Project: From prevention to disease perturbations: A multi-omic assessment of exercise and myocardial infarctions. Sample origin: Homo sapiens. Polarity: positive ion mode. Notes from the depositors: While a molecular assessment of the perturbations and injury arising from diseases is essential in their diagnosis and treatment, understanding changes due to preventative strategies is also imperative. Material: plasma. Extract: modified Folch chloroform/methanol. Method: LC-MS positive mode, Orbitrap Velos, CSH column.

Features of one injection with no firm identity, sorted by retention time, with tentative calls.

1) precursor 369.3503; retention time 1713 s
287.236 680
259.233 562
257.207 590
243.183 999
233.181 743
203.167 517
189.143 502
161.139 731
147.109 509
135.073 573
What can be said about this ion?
Best ion formula, uncertain: C27H45+. This scan alone may not settle the call. Some main peaks are unassigned, so the spectrum may be mixed.

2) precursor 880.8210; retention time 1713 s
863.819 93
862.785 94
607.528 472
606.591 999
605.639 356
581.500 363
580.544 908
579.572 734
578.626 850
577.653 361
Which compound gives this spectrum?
Best ion formula, uncertain: C55H108NO6+. What was isolated is the M+2 isotope of that ion.

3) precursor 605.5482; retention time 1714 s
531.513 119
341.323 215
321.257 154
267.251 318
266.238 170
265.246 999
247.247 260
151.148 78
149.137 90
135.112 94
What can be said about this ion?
Best ion formula, uncertain: C39H73O4+. Some main peaks are unassigned, so the spectrum may be mixed.

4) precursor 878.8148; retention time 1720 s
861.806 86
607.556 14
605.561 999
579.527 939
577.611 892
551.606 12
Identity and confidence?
Best ion formula, uncertain: C55H108NO6+. This scan alone may not settle the call.

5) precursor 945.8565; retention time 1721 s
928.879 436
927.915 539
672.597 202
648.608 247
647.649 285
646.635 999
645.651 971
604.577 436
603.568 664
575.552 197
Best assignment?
Best ion formula, uncertain: C59H113N2O6+. Another ion of the same compound would help confirm this.

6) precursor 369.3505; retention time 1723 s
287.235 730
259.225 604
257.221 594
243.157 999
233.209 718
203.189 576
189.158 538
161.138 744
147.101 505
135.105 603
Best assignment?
Best ion formula, uncertain: C27H45+. This scan alone may not settle the call. Some main peaks are unassigned, so the spectrum may be mixed.

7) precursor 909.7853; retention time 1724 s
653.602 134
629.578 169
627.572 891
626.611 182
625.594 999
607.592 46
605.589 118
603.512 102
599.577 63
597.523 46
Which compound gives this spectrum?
Likely formula C57H106O6 ([M+Na]+, ion C57H106NaO6+). Likely class: Glycerolipids. This scan alone may not settle the call.

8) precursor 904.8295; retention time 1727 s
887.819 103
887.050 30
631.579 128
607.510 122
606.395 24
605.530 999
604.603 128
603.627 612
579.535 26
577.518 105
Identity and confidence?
Main product ions: 604.603 C40H78NO2+, 577.518 C37H69O4+. Best ion formula, uncertain: C57H110NO6+. Some main peaks are unassigned, so the spectrum may be mixed.

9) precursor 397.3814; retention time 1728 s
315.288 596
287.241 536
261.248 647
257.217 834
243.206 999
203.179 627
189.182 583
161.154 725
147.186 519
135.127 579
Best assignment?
Best ion formula, uncertain: C29H49+. This scan alone may not settle the call. Some main peaks are unassigned, so the spectrum may be mixed.

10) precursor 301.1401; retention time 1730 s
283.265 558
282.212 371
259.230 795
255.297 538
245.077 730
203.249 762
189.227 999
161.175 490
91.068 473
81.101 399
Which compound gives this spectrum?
Losses from the precursor: C4H8 to 245.077. Best ion formula, uncertain: C16H22NaO4+.

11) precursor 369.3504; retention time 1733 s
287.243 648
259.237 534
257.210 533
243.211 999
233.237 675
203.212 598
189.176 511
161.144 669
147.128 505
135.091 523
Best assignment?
Best ion formula, uncertain: C27H45+. Some main peaks are unassigned, so the spectrum may be mixed.

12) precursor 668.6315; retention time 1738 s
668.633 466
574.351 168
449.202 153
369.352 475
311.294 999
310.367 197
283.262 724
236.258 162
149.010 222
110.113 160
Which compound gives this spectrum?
Likely the lipid CE 18:1 (C45H78O2, [M+NH4]+).

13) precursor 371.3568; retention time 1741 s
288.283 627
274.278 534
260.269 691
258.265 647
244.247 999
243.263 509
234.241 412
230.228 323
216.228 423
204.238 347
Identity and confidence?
Best ion formula, uncertain: C27H45+. What was isolated is the M+2 isotope of that ion.

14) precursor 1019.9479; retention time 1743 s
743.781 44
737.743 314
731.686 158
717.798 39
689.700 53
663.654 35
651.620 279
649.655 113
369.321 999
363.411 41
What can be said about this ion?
Best ion formula, uncertain: C72H123O2+. This scan alone may not settle the call. Some main peaks are unassigned, so the spectrum may be mixed.

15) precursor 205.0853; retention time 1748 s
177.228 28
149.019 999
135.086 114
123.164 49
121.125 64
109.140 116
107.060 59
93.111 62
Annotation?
Ion formula C12H13O3+; adduct and structure open. This scan alone may not settle the call. Some main peaks are unassigned, so the spectrum may be mixed.

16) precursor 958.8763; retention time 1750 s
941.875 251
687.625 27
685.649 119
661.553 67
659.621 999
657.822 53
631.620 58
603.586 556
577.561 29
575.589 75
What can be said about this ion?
Best ion formula, uncertain: C61H116NO6+. This scan alone may not settle the call.

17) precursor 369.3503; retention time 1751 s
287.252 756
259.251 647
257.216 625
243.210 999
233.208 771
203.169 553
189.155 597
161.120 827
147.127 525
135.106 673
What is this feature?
Best ion formula, uncertain: C27H45+. Some main peaks are unassigned, so the spectrum may be mixed.

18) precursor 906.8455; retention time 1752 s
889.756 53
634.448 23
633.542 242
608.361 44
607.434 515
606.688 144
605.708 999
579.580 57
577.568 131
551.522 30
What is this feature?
Best ion formula, uncertain: C57H112NO6+.

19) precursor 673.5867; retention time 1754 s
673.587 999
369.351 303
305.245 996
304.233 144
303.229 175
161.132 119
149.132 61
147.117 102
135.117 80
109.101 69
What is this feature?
Tentatively the lipid CE 18:1 (C45H78O2, [M+Na]+).

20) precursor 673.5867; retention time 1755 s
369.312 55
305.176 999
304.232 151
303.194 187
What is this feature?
Ion formula C45H78NaO2+; adduct and structure open. This scan alone may not settle the call. Some main peaks are unassigned, so the spectrum may be mixed.

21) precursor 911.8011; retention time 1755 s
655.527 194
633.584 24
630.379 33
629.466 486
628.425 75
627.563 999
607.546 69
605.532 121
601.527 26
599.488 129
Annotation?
Ion formula C57H108NaO6+; adduct and structure open. This scan alone may not settle the call.

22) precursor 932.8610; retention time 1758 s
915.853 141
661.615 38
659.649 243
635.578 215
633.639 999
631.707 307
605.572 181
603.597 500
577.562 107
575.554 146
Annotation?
Best ion formula, uncertain: C59H114NO6+.

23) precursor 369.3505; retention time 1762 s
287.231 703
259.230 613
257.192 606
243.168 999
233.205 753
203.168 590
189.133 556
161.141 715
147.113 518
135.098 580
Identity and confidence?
Best ion formula, uncertain: C27H45+. This scan alone may not settle the call. Some main peaks are unassigned, so the spectrum may be mixed.

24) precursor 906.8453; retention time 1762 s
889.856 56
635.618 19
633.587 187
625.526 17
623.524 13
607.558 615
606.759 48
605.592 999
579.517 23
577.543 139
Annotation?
Ion formula C57H112NO6+; adduct and structure open. This scan alone may not settle the call.

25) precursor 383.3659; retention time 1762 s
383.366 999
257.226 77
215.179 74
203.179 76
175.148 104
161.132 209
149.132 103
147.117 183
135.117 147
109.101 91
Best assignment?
Assigned ions: 175.148 C13H19+, 161.132 C12H17+, 147.117 C11H15+, 135.117 C10H15+. Ion formula C28H47+; adduct and structure open. Likely class: Steroids and steroid derivatives.
Possible structures (probability): 0.30 Campesterol, CC(C)C(C)CCC(C)C1CCC2C3CC=C4CC(O)CCC4(C)C3CCC12C as [M+H-H2O]+; 0.04 6alpha-hydroxycampestanol, CC(C)C(C)CCC(C)C1CCC2C3CC(O)C4CC(O)CCC4(C)C3CCC12C as [M+H-2H2O]+; 0.66 none of these

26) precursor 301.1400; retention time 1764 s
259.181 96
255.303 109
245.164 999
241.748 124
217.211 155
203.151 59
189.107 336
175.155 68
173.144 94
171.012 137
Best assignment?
Best ion formula, uncertain: C16H22NaO4+. This scan alone may not settle the call.

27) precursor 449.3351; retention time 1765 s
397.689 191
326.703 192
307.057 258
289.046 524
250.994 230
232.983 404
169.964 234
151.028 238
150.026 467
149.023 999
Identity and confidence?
Best ion formula, uncertain: C26H45N2O4+. This scan alone may not settle the call.

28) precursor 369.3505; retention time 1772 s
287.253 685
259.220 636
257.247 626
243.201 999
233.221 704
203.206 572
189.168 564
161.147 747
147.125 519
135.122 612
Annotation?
Best ion formula, uncertain: C27H45+. This scan alone may not settle the call. Some main peaks are unassigned, so the spectrum may be mixed.

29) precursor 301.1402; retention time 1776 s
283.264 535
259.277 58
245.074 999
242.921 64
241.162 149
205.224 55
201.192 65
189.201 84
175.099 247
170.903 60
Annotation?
Best ion formula, uncertain: C16H22NaO4+. This scan alone may not settle the call.

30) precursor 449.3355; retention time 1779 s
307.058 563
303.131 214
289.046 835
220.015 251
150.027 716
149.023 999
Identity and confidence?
Best ion formula, uncertain: C26H45N2O4+. This scan alone may not settle the call.

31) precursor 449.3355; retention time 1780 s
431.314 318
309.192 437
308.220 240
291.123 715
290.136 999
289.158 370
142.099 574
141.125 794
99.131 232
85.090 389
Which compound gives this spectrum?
Best ion formula, uncertain: C26H45N2O4+. This scan alone may not settle the call. Some main peaks are unassigned, so the spectrum may be mixed.

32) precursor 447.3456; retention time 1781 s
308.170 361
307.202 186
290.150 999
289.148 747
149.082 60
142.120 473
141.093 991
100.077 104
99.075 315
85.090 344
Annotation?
Best ion formula, uncertain: C28H47O4+. This scan alone may not settle the call. Some main peaks are unassigned, so the spectrum may be mixed.

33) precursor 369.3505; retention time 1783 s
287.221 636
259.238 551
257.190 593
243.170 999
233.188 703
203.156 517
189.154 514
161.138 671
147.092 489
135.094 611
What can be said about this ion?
Ion formula C27H45+; adduct and structure open. This scan alone may not settle the call. Some main peaks are unassigned, so the spectrum may be mixed.

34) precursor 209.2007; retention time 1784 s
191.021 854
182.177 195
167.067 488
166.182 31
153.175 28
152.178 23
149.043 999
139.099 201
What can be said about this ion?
Ion formula C13H25N2+; adduct and structure open. This scan alone may not settle the call. Some main peaks are unassigned, so the spectrum may be mixed.
